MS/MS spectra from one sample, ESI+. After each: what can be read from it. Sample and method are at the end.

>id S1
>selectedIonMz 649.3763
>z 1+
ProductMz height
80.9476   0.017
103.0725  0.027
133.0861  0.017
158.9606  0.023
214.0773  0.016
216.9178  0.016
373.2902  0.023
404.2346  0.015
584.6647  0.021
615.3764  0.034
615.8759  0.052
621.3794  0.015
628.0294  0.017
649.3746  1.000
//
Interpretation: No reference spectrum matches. No formula scored well. Mass differences fit CO to 621.3794. By mass alone: 133.0861 C6H13O3+. Possible markers: 133.0861 (polyethylene glycol unit). Retention time: 1163 s.

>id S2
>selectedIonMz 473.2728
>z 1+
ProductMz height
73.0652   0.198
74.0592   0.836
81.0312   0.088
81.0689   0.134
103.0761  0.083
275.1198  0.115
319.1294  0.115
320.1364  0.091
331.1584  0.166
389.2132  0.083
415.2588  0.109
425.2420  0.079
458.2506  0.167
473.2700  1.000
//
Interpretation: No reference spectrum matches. No formula scored well. By mass alone: 103.0761 C5H11O2+, 81.0689 C6H9+, 74.0592 C3H8NO+, 73.0652 C4H9O+. Retention time: 1157 s.

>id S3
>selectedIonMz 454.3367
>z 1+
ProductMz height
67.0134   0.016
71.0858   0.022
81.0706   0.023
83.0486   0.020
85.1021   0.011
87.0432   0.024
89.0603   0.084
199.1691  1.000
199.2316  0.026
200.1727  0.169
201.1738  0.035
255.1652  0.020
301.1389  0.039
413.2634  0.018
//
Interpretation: [M+NH4]+ of C22H44O8, probably CCCCCCCCCC(=O)OCCOCCOCCOCCOCCOCCO. Retention time: 1160 s.
Assigned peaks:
89.0603 C4H9O2+
199.1691 C12H23O2+
Chance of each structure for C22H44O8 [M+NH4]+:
CCCCCCCCCC(=O)OCCOCCOCCOCCOCCOCCO 75%
other 25%

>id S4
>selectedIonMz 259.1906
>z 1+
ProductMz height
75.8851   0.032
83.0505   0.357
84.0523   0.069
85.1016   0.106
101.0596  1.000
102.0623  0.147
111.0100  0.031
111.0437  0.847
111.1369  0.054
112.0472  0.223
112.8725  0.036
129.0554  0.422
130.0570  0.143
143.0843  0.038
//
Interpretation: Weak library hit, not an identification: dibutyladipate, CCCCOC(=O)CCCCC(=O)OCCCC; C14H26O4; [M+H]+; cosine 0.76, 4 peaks. Candidate ion formulas, none certain: C14H27O4+ (44% of fragment height). The first would be C14H26O4 as [M+H]+. Assuming C14H27O4+: peaks explained: 129.0554 C6H9O3+, 111.0437 C6H7O2+, 101.0596 C5H9O2+, 85.1016 C6H13+. Retention time: 1165 s.

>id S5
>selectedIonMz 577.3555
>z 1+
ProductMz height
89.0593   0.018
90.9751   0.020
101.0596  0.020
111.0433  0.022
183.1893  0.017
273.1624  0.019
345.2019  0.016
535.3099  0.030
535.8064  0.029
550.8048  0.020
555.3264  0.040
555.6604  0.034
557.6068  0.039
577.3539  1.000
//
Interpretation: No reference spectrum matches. No formula scored well. Mass differences fit C3H6 to 535.3099. By mass alone: 89.0593 C4H9O2+. Possible markers: 89.0593 (polyethylene glycol unit). Retention time: 1132 s.

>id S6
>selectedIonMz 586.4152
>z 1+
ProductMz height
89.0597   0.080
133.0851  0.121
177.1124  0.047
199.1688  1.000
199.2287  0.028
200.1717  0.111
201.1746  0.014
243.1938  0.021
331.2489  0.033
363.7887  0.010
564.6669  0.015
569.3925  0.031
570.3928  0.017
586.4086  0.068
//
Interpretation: [M+NH4]+ of C28H56O11, probably CCCCCCCCCC(=O)OCCOCCOCCOCCOCCOCCOCCOCCOCCO. Class: Fatty Acyls. Retention time: 1165 s.
Assigned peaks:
89.0597 C4H9O2+
133.0851 C6H13O3+
177.1124 C8H17O4+
199.1688 C12H23O2+
Chance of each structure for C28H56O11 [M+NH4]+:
CCCCCCCCCC(=O)OCCOCCOCCOCCOCCOCCOCCOCCOCCO 71%
other 29%

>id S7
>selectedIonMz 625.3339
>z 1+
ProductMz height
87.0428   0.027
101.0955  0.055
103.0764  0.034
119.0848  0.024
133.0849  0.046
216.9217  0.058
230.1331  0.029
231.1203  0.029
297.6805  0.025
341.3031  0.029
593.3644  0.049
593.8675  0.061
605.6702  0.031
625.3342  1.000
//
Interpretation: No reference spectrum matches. No formula scored well. By mass alone: 119.0848 C9H11+. Retention time: 1168 s.

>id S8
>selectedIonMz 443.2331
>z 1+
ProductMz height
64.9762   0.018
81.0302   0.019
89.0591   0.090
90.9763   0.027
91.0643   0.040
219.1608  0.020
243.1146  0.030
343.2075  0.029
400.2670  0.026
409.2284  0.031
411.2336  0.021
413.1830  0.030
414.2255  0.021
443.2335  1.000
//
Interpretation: Composition C28H31N2O3+; not identified further. Retention time: 1141 s.

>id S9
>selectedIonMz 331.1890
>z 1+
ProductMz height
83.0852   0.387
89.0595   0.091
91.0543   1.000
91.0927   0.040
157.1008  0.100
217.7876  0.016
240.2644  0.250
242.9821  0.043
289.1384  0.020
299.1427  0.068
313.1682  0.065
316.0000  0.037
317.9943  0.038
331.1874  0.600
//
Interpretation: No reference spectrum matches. Candidate ion formulas, none certain: C20H27O4+ (47% of fragment height). By mass alone: 157.1008 C12H13+, 91.0543 C7H7+, 89.0595 C4H9O2+, 83.0852 C6H11+. Possible markers: 91.0543 (benzyl or tropylium). Retention time: 1135 s.

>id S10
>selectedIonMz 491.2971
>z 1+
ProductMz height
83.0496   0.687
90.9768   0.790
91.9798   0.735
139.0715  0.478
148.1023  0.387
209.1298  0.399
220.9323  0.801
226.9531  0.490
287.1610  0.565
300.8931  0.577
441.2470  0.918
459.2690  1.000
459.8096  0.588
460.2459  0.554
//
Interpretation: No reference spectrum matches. No formula scored well. By mass alone: 83.0496 C5H7O+. Retention time: 1122 s.

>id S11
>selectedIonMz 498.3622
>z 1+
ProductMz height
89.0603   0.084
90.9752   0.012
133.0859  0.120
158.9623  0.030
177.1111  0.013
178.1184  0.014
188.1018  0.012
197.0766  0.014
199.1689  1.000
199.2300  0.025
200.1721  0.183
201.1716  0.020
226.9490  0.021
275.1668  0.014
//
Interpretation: [M+NH4]+ of C24H48O9, probably CCCCCCCCCC(=O)OCCOCCOCCOCCOCCOCCOCCO. Retention time: 1160 s.
Assigned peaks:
89.0603 C4H9O2+
133.0859 C6H13O3+
199.1689 C12H23O2+
Chance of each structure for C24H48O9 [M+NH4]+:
CCCCCCCCCC(=O)OCCOCCOCCOCCOCCOCCOCCO 71%
other 29%

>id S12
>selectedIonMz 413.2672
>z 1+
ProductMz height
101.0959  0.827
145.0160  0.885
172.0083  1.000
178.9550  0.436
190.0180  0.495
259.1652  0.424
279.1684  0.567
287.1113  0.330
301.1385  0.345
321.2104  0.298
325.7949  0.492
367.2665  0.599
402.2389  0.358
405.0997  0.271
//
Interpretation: Composition C24H38NaO4+; not identified further. A better scan would help confirm this. Retention time: 1149 s.

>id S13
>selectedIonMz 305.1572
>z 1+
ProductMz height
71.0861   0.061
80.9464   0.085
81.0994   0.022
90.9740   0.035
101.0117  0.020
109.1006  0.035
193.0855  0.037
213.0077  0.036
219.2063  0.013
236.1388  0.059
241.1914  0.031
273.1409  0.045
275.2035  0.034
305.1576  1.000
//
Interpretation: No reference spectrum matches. No formula scored well. By mass alone: 109.1006 C8H13+, 71.0861 C5H11+. Retention time: 1157 s.

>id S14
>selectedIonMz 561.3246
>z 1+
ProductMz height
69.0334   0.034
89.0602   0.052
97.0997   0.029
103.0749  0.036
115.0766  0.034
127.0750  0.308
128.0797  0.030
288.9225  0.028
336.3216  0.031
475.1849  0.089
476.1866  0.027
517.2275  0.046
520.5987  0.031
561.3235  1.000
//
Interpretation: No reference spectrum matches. Candidate ion formulas, none certain: C28H49O11+ (34% of fragment height). By mass alone: 89.0602 C4H9O2+. Possible markers: 89.0602 (polyethylene glycol unit). Retention time: 1154 s.

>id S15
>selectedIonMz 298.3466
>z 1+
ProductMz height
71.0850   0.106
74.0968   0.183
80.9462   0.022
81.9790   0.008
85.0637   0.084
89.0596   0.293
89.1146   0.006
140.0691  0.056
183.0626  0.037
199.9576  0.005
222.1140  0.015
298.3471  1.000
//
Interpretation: Composition C20H44N+; not identified further. Retention time: 1160 s.

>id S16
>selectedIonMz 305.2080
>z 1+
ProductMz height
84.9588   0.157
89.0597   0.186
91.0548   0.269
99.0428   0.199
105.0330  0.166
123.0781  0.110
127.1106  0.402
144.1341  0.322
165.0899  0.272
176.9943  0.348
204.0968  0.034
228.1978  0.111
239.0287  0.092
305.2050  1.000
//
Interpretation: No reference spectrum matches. No formula scored well. By mass alone: 91.0548 C7H7+, 89.0597 C4H9O2+. Possible markers: 91.0548 (benzyl or tropylium), 89.0597 (polyethylene glycol unit). Retention time: 1136 s.

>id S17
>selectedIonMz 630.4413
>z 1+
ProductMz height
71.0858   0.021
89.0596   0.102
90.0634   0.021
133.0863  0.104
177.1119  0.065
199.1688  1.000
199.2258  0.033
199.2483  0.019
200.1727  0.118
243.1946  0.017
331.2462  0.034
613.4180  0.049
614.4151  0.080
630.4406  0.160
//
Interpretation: [M+NH4]+ of C30H60O12, probably CCCCCCCCCC(=O)OCCOCCOCCOCCOCCOCCOCCOCCOCCOCCO. Retention time: 1168 s.
Assigned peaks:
89.0596 C4H9O2+
133.0863 C6H13O3+
177.1119 C8H17O4+
199.1688 C12H23O2+
613.4180 C30H61O12+ (NH3 lost)
630.4406 C30H64NO12+ precursor
Chance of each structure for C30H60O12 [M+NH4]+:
CCCCCCCCCC(=O)OCCOCCOCCOCCOCCOCCOCCOCCOCCOCCO 74%
other 26%

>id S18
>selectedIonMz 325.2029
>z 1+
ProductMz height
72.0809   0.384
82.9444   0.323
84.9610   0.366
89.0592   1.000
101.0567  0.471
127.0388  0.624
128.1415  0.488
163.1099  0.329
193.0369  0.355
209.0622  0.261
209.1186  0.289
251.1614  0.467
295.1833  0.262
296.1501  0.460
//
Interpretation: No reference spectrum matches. No formula scored well. By mass alone: 89.0592 C4H9O2+, 72.0809 C4H10N+. Possible markers: 89.0592 (polyethylene glycol unit). Retention time: 1130 s.

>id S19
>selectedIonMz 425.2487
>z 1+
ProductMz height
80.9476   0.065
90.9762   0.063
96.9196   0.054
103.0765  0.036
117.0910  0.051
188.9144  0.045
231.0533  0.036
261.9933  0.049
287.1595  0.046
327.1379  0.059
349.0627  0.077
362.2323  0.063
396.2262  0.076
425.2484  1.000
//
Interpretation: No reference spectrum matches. No formula scored well. By mass alone: 117.0910 C6H13O2+. Retention time: 1114 s.

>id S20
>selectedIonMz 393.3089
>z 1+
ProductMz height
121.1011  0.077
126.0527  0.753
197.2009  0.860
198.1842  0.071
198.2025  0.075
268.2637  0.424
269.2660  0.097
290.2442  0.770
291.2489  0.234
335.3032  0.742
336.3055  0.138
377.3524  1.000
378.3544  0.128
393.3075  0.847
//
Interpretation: Ion formula probably C21H42N2NaO3+. A better scan would help confirm this. Retention time: 1138 s.
Assigned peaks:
121.1011 C9H13+
126.0527 C4H9NNaO2+
197.2009 C12H25N2+
198.1842 C12H24NO+
268.2637 C17H34NO+
290.2442 C17H33NNaO+
335.3032 C19H40N2NaO+ (C2H2O2 lost)
393.3075 C21H42N2NaO3+ precursor

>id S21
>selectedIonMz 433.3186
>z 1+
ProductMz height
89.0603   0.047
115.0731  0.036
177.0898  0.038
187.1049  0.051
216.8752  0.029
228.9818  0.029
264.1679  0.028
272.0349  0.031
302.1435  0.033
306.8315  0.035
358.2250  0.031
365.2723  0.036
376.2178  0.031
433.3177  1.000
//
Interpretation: Composition C24H46KN2O2+; not identified further. Another ion of the same compound would help confirm this. Retention time: 1127 s.

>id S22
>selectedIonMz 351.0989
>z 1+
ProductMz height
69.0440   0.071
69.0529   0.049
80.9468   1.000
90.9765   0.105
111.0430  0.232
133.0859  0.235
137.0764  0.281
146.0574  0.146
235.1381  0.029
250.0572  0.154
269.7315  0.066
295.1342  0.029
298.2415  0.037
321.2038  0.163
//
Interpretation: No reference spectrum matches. No formula scored well. By mass alone: 133.0859 C6H13O3+, 69.0440 C3H5N2+. Possible markers: 133.0859 (polyethylene glycol unit). Retention time: 1165 s.

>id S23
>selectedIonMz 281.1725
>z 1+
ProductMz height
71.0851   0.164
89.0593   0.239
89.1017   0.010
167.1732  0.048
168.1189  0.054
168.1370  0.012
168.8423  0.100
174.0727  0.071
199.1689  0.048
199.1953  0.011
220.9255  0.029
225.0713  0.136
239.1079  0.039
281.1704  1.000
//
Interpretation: Composition C14H26NaO4+; not identified further. Another ion of the same compound would help confirm this. Retention time: 1162 s.

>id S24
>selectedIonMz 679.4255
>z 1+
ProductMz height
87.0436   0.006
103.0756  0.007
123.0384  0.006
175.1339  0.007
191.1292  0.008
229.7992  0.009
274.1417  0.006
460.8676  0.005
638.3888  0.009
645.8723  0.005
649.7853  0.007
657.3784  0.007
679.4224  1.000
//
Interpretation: Ion formula probably C32H64NaO13+. Another ion of the same compound would help confirm this. Retention time: 1168 s.

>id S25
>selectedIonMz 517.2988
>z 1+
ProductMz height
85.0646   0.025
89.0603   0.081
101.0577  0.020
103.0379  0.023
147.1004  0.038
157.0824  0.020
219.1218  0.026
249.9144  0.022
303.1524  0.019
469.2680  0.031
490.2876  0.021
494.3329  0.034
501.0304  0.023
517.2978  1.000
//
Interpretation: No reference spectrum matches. No formula scored well. Mass differences fit HCN to 490.2876. By mass alone: 89.0603 C4H9O2+. Possible markers: 89.0603 (polyethylene glycol unit). Retention time: 1152 s.

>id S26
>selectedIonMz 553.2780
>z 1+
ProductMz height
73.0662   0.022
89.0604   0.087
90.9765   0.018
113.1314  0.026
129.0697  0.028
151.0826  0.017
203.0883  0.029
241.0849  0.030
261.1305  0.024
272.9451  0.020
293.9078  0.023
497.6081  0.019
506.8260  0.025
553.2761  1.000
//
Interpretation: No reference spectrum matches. No formula scored well. By mass alone: 129.0697 C10H9+, 89.0604 C4H9O2+. Possible markers: 89.0604 (polyethylene glycol unit). Retention time: 1130 s.

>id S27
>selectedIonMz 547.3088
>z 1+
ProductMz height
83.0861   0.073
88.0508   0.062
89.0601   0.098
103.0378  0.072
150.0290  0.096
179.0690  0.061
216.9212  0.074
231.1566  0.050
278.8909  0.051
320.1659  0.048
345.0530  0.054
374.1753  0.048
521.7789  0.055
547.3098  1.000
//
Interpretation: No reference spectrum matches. No formula scored well. By mass alone: 150.0290 C6H4N3O2+, 89.0601 C4H9O2+, 83.0861 C6H11+. Possible markers: 89.0601 (polyethylene glycol unit). Retention time: 1125 s.

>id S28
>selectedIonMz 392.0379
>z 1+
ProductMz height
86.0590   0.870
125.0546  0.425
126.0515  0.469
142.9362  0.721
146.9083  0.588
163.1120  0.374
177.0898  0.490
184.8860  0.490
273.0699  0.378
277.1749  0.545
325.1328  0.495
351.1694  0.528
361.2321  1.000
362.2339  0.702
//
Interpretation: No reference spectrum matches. No formula scored well. By mass alone: 163.1120 C11H15O+. Retention time: 1116 s.

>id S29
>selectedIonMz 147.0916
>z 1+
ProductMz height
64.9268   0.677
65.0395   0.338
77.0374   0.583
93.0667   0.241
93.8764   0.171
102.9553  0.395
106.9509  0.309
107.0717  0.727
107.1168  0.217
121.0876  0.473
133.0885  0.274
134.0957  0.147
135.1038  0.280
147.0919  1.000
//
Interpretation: Ion formula probably C9H11N2+. A better scan would help confirm this. Retention time: 1149 s.

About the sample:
Organism: Homo sapiens
Instrument: 6540 Q-TOF LC/MS
Study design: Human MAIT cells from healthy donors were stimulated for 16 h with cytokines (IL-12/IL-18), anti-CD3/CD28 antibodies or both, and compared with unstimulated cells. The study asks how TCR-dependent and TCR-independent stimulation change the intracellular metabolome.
Treatment: IL-12/IL-18 plus anti-CD3/CD28
Time: 16 h
Material: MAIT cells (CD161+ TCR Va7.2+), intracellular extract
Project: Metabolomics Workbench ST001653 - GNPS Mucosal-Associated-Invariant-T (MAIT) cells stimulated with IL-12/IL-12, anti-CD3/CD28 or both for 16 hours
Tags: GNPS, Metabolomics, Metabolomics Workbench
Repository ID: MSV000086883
